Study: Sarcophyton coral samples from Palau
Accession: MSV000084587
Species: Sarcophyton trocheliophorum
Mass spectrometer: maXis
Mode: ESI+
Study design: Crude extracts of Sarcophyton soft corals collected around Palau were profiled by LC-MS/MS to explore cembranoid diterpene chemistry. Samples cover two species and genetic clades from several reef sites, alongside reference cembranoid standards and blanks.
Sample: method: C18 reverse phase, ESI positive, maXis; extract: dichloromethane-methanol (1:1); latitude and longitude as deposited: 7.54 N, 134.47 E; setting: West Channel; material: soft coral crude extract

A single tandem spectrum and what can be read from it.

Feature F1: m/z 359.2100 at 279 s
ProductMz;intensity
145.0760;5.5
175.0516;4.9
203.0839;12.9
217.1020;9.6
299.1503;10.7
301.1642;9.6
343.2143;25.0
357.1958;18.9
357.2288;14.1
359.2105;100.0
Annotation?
Low-mass fragments fit 145.0760 C9H9N2+.
